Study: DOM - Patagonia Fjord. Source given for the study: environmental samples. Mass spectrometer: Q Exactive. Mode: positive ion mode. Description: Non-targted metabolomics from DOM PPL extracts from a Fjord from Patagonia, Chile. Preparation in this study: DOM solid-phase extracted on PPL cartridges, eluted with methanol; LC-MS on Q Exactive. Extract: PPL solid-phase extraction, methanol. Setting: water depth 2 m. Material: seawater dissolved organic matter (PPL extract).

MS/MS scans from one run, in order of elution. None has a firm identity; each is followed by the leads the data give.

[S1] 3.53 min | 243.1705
{"mz": [95.0491,114.0913,131.1179,158.0812,165.0910,175.1077,207.1016,243.1706], "height": [43,999,287,125,50,197,47,123], "annotation": ["C6H7O+ loss of C6H16N2O2","C6H12NO+ loss of C6H11NO2","C6H15N2O+ loss of C6H8O2","C7H12NO3+ loss of C5H11N","C10H13O2+ loss of C2H10N2O","C7H15N2O3+ loss of C5H8","","C12H23N2O3+ (precursor)"]}
Interpretation: Likely formula C12H22N2O3 ([M+H]+, ion C12H23N2O3+). Likely class: Carboxylic acids and derivatives. (p = 0.84)

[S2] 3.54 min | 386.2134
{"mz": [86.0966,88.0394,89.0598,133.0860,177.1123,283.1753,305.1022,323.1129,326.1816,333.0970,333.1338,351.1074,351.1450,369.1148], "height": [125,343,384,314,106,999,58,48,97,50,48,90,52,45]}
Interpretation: Small ions: 89.0598 C4H9O2+, 88.0394 C3H6NO2+, 86.0966 C5H12N+.

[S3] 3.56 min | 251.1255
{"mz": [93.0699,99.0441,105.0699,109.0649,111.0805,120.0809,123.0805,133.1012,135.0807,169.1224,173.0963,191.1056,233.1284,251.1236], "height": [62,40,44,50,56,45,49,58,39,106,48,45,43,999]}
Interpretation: Small ions: 169.1224 C10H17O2+, 120.0809 C8H10N+, 111.0805 C7H11O+, 109.0649 C7H9O+, 99.0441 C5H7O2+, 93.0699 C7H9+.

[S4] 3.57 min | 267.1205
{"mz": [99.0441,111.0804,123.0804,141.0909,149.0961,167.1067,189.1273,191.1066,207.1379,209.0785,209.1172,231.1376,249.1483,267.1201], "height": [260,163,251,181,212,209,290,321,233,290,589,297,651,999], "annotation": ["C5H7O2+ loss of C7H13NaO3","C7H11O+ loss of C5H9NaO4","","C8H13O2+ loss of C4H7NaO3","","C10H15O2+ loss of C2H5NaO3","","C12H15O2+ loss of H5NaO3","","C9H14NaO4+ loss of C3H6O","C12H17O3+ loss of H3NaO2","","","C12H20NaO5+ (precursor)"]}
Interpretation: Likely formula C12H20O5 ([M+Na]+, ion C12H20NaO5+). (p = 0.87)

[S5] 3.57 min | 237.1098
{"mz": [89.0598,95.0491,97.0648,99.0441,109.0648,113.0597,119.0703,127.0753,141.0546,151.0966,155.0703,179.0680,219.1012,237.1095], "height": [74,111,32,144,113,65,64,95,42,75,181,76,35,999], "annotation": ["C4H9O2+ loss of C7H9NaO2","C6H7O+ loss of C5H11NaO3","C6H9O+ loss of C5H9NaO3","C5H7O2+ loss of C6H11NaO2","C7H9O+ loss of C4H9NaO3","C6H9O2+ loss of C5H9NaO2","C5H11O3+ loss of C6H7NaO","C7H11O2+ loss of C4H7NaO2","C7H9O3+ loss of C4H9NaO","C6H15O4+ loss of C5H3Na","C8H11O3+ loss of C3H7NaO","C8H12NaO3+ loss of C3H6O","","C11H18NaO4+ (precursor)"]}
Interpretation: Best ion formula, uncertain: C11H18NaO4+. This ion alone may not settle the call. (p = 0.89)

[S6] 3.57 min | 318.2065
{"mz": [83.0492,95.0491,99.0440,109.0648,127.0753,153.0910,183.1015,205.1223,207.1015,247.1328,265.1433,283.1534,301.1638,318.2059], "height": [31,267,110,65,32,239,39,29,43,74,225,109,33,999], "annotation": ["C5H7O+","C6H7O+","C5H7O2+","C7H9O+","C7H11O2+ loss of C12H17NO","C9H13O2+ loss of C10H15NO","C10H15O3+ loss of C9H13N","C13H17O2+ loss of C6H11NO","C12H15O3+ loss of C7H13N","C15H19O3+ loss of C4H9N","","","","C19H28NO3+ (precursor)"]}
Interpretation: Best ion formula, uncertain: C19H28NO3+. (p = 0.77)

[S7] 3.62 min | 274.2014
{"mz": [95.0492,99.0441,109.0649,135.0804,136.0757,151.1118,153.0911,169.1224,181.0860,211.1330,221.1172,229.1440,239.0925,256.1451], "height": [500,619,269,127,136,237,884,313,116,999,110,164,110,152], "annotation": ["C6H7O+ loss of C8H21NO3","C5H7O2+ loss of C9H21NO2","C7H9O+ loss of C7H19NO3","","","","","C10H17O2+ loss of C4H11NO2","","C12H19O3+ loss of C2H9NO","","C12H21O4+ loss of C2H7N","",""]}
Interpretation: Composition C14H28NO4+; not identified further. A better scan would help confirm this. (p = 0.94)

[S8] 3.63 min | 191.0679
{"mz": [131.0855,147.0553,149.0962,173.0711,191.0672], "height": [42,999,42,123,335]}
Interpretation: Composition C9H12NaO3+; not identified further. This ion alone may not settle the call.

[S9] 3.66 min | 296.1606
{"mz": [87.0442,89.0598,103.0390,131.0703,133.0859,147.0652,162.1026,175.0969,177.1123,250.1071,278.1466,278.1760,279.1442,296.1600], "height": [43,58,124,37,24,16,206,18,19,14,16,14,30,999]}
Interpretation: Candidate ion formulas, none certain: C14H22N3O4+ (score 0.90, explains 74%). Top candidate: [M+H]+ of C14H21N3O4. Under C14H22N3O4+: peaks explained: 250.1071 C13H16NO4+, 175.0969 C8H15O4+, 162.1026 C9H12N3+, 147.0652 C6H11O4+, 131.0703 C6H11O3+, 103.0390 C4H7O3+, 87.0442 C4H7O2+.

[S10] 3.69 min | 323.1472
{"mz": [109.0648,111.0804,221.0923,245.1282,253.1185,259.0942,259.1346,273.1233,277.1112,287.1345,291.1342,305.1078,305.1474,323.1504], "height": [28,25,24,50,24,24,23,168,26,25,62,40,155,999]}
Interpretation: Small ions: 111.0804 C7H11O+, 109.0648 C7H9O+.

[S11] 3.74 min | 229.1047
{"mz": [93.0700,95.0492,97.0649,99.0441,107.0855,109.0649,123.0805,135.0804,151.0755,151.1118,153.0911,165.0911,169.1224,229.1042], "height": [138,513,154,643,124,396,187,178,195,124,359,241,224,999], "annotation": ["C7H9+ loss of C2H9NaO5","C6H7O+ loss of C3H11NaO4","C6H9O+ loss of C3H9NaO4","C5H7O2+ loss of C4H11NaO3","C8H11+ loss of CH7NaO5","C7H9O+ loss of C2H9NaO4","","","C9H11O2+ loss of H7NaO3","","C9H13O2+ loss of H5NaO3","","","C9H18NaO5+ (precursor)"]}
Interpretation: Best ion formula, uncertain: C9H18NaO5+. This ion alone may not settle the call. (p = 0.85)

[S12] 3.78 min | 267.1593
{"mz": [99.0441,107.0855,121.1012,123.0804,149.0961,167.1067,179.1046,189.1273,191.1066,209.0785,209.1172,231.1378,249.1477,267.1600], "height": [210,158,164,170,275,327,212,183,289,402,999,185,373,201], "annotation": ["C5H7O2+ loss of C10H16O2","C8H11+ loss of C7H12O4","","","","C10H15O2+ loss of C5H8O2","","C13H17O+ loss of C2H6O3","C12H15O2+ loss of C3H8O2","","C12H17O3+ loss of C3H6O","C15H19O2+ loss of 2 H2O","C15H21O3+ loss of H2O","C15H23O4+ (precursor)"]}
Interpretation: Likely formula C15H22O4 ([M+H]+, ion C15H23O4+). (p = 0.80)

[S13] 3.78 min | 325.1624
{"mz": [81.0337,95.0491,99.0441,109.0649,173.0962,191.0818,215.1055,261.1135,275.1019,289.1093,289.1438,307.1245,307.1521,325.1623], "height": [20,19,31,27,21,122,21,22,22,24,20,61,150,999], "annotation": ["C5H5O+","C6H7O+","C5H7O2+","C7H9O+","C12H13O+ loss of C3H13NaO5","","","","","","","","C15H24NaO5+ loss of H2O","C15H26NaO6+ (precursor)"]}
Interpretation: Best ion formula, uncertain: C15H26NaO6+. (p = 0.82)

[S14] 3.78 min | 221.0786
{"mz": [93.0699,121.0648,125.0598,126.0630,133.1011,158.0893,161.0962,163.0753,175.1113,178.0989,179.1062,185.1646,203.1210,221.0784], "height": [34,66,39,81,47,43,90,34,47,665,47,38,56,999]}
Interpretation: Likely formula C10H14O4 ([M+Na]+, ion C10H14NaO4+).

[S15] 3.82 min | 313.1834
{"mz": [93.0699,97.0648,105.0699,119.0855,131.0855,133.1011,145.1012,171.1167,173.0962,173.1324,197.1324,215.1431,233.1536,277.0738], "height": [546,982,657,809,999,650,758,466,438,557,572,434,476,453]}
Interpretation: Candidate ion formulas, none certain: C17H29O3S+ (score 0.76, explains 91%). Under C17H29O3S+: assigned ions: 233.1536 C15H21O2+, 215.1431 C15H19O+, 197.1324 C15H17+, 173.1324 C13H17+, 171.1167 C13H15+, 145.1012 C11H13+, 131.0855 C10H11+, 119.0855 C9H11+, 105.0699 C8H9+, 97.0648 C6H9O+, 93.0699 C7H9+.

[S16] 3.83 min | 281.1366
{"mz": [95.0492,99.0441,109.0649,123.0804,151.0755,165.0909,175.1116,203.1056,217.1220,235.0942,245.1167,249.1240,263.1303,281.1367], "height": [44,70,57,35,31,35,37,40,35,43,44,36,49,999], "annotation": ["C6H7O+ loss of C7H15NaO4","C5H7O2+ loss of C8H15NaO3","C7H9O+ loss of C6H13NaO4","","C9H11O2+ loss of C4H11NaO3","C10H13O2+ loss of C3H9NaO3","C12H15O+ loss of CH7NaO4","","","C11H16NaO4+ loss of C2H6O","","","","C13H22NaO5+ (precursor)"]}
Interpretation: Likely formula C13H22O5 ([M+Na]+, ion C13H22NaO5+). A better scan would help confirm this. (p = 0.72)

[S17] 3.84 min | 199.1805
{"mz": [93.0699,95.0491,97.0648,99.0440,111.0804,114.0913,121.0647,123.0803,131.1178,135.0803,139.0752,153.0909,163.0753,181.0857], "height": [131,528,105,227,145,999,105,107,491,332,198,156,305,709], "annotation": ["C7H9+ loss of C4H14N2O","C6H7O+ loss of C5H16N2","C6H9O+ loss of C5H14N2","","C7H11O+ loss of C4H12N2","C6H12NO+ loss of C5H11N","","","C6H15N2O+ loss of C5H8","","","","",""]}
Interpretation: Best ion formula, uncertain: C11H23N2O+. The call may need more than this one scan. (p = 0.75).
Possible structures for C11H22N2O [M+H]+ (probability): CC(=O)NCCCCNC1CCCC1: 12%; other: 88%

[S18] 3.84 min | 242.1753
{"mz": [85.0887,93.0700,107.0855,180.1746,182.0804,192.0654,196.1696,210.0761,242.1751], "height": [53,34,35,54,70,74,784,287,999], "annotation": ["","C7H9+ loss of C6H15NO3","C8H11+ loss of C5H13NO3","C12H22N+ loss of CH2O3","","","C12H22NO+ loss of CH2O2","","C13H24NO3+ (precursor)"]}
Interpretation: Likely formula C13H23NO3 ([M+H]+, ion C13H24NO3+). (p = 0.85)

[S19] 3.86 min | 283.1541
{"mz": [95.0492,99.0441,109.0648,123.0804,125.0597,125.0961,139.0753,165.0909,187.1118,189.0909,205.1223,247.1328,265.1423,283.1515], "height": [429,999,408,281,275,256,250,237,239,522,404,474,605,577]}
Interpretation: Neutral losses: H2O to 265.1423, 2 H2O to 247.1328. Small ions: 139.0753 C8H11O2+, 125.0961 C8H13O+, 125.0597 C7H9O2+, 109.0648 C7H9O+, 99.0441 C5H7O2+, 95.0492 C6H7O+.

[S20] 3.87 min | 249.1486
{"mz": [95.0492,105.0699,109.0649,133.1013,147.0803,149.0963,157.1012,185.0960,186.1041,189.1270,191.1063,217.1223,231.1487,249.1500], "height": [169,106,97,107,88,117,132,132,115,197,88,999,100,710], "annotation": ["C6H7O+ loss of C9H14O2","C8H9+ loss of C7H12O3","C7H9O+ loss of C8H12O2","","C10H11O+ loss of C5H10O2","","C12H13+ loss of C3H8O3","C13H13O+ loss of C2H8O2","C13H14O+•","C13H17O+ loss of C2H4O2","C12H15O2+ loss of C3H6O","C14H17O2+ loss of CH4O","","C15H21O3+ (precursor)"]}
Interpretation: Likely formula C15H20O3 ([M+H]+, ion C15H21O3+). (p = 0.84).
Possible structures for C15H20O3 [M+H]+ (probability): O-Methylencecalinol, COc1cc2c(cc1C(C)OC)C=CC(C)(C)O2: 42%; Vibranether, COC(c1ccc2c(c1)C=CC(C)(C)O2)C(C)O: 7%; COCCc1c(C)cc2c(c1C)C(=O)C(OC)C2: 3%; other: 48%

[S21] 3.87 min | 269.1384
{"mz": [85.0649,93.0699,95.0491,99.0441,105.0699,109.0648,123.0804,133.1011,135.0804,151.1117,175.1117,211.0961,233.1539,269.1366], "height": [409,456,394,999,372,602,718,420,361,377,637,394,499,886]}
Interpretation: Candidate ion formulas, none certain: C14H21O5+ (score 0.90, explains 90%). Under C14H21O5+: peaks explained: 211.0961 C11H15O4+, 175.1117 C12H15O+, 151.1117 C10H15O+, 109.0648 C7H9O+, 105.0699 C8H9+, 99.0441 C5H7O2+, 95.0491 C6H7O+, 93.0699 C7H9+, 85.0649 C5H9O+. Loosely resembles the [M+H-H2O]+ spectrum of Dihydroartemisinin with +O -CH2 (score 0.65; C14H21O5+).

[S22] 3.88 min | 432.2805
{"mz": [87.0442,89.0598,133.0859,177.1121,221.1383,415.2537], "height": [52,999,683,202,41,182], "annotation": ["C4H7O2+","C4H9O2+","","C8H17O4+","C10H21O5+","C18H39O10+ loss of NH3"]}
Interpretation: [M+NH4]+ of C18H38O10, probably Nonaethylene glycol, OCCOCCOCCOCCOCCOCCOCCOCCOCCO. Likely class: Organooxygen compounds. (p = 0.88).
Possible structures for C18H38O10 [M+NH4]+ (probability): Nonaethylene glycol, OCCOCCOCCOCCOCCOCCOCCOCCOCCO: 88%; other: 12%

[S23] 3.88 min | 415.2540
{"mz": [87.0442,89.0598,133.0860,177.1124], "height": [55,999,587,116], "annotation": ["C4H7O2+","C4H9O2+","","C8H17O4+"]}
Interpretation: [M+H]+ of C18H38O10, probably Nonaethylene glycol, OCCOCCOCCOCCOCCOCCOCCOCCOCCO. Likely class: Organooxygen compounds. (p = 0.90).
Possible structures for C18H38O10 [M+H]+ (probability): Nonaethylene glycol, OCCOCCOCCOCCOCCOCCOCCOCCOCCO: 90%; other: 10%

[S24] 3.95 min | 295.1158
{"mz": [93.0699,95.0855,99.0441,109.0648,163.1117,167.1067,189.0903,207.0993,237.1098,249.1087,263.1093,277.1093,277.1460,295.1157], "height": [43,40,57,62,41,54,38,110,148,50,40,52,54,999], "annotation": ["C7H9+","C7H11+","C5H7O2+ loss of C8H13NaO4","C7H9O+ loss of C6H11NaO5","C11H15O+ loss of C2H5NaO5","C10H15O2+ loss of C3H5NaO4","C12H13O2+ loss of CH7NaO4","C10H16NaO3+ loss of C3H4O3","C11H18NaO4+ loss of C2H2O2","","","","","C13H20NaO6+ (precursor)"]}
Interpretation: Likely formula C13H20O6 ([M+Na]+, ion C13H20NaO6+). (p = 0.76)

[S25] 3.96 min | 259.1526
{"mz": [95.0856,97.0648,101.0598,111.0805,139.0753,145.1012,159.1169,163.1117,177.1274,187.1118,205.1224,223.1330,241.1436,259.1519], "height": [79,230,101,253,170,88,104,109,166,90,309,322,106,999], "annotation": ["C7H11+ loss of C4H13NaO5","C6H9O+ loss of C5H15NaO4","C5H9O2+ loss of C6H15NaO3","C7H11O+ loss of C4H13NaO4","C8H11O2+ loss of C3H13NaO3","","","C11H15O+ loss of H9NaO4","","","","","","C11H24NaO5+ (precursor)"]}
Interpretation: Best ion formula, uncertain: C11H24NaO5+. This ion alone may not settle the call. (p = 0.56)

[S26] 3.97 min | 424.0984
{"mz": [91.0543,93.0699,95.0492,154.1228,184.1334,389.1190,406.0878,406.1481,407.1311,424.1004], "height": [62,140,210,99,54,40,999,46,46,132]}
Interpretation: Neutral losses: H2O to 406.0878. Small ions: 154.1228 C9H16NO+, 95.0492 C6H7O+, 93.0699 C7H9+, 91.0543 C7H7+. Candidate ion formulas, none certain: C20H23ClNO5S+ (score 0.35, explains 78%).

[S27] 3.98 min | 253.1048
{"mz": [99.0441,107.0855,109.0648,135.0804,159.0805,175.1118,177.0908,189.1273,193.1223,199.1116,207.1377,217.1224,235.1326,253.1045], "height": [146,70,183,100,288,281,73,92,82,107,72,125,345,999], "annotation": ["C5H7O2+ loss of C6H11NaO3","C8H11+ loss of C3H7NaO5","C7H9O+ loss of C4H9NaO4","","C11H11O+ loss of H7NaO4","","C11H13O2+ loss of H5NaO3","","","","","","","C11H18NaO5+ (precursor)"]}
Interpretation: Best ion formula, uncertain: C11H18NaO5+. (p = 0.66)

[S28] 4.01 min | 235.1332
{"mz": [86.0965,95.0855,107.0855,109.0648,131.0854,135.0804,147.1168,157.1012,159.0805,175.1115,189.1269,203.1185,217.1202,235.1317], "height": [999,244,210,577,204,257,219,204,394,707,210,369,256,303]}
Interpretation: Neutral losses: CH2O2 to 189.1269, C2H4O2 to 175.1115. Small ions: 157.1012 C12H13+, 147.1168 C11H15+, 131.0854 C10H11+, 109.0648 C7H9O+, 107.0855 C8H11+, 95.0855 C7H11+, 86.0965 C5H12N+.

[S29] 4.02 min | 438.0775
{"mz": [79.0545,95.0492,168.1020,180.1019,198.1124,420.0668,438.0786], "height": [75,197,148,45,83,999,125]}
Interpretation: Neutral losses: H2O to 420.0668. Small ions: 168.1020 C9H14NO2+, 95.0492 C6H7O+, 79.0545 C6H7+. Candidate ion formulas, none certain: C13H22NNaO12P+ (score 0.41, explains 97%); C14H22ClNNaO11+ (score 0.22, explains 97%); C24H17NNaO4S+ (score 0.09, explains 93%).
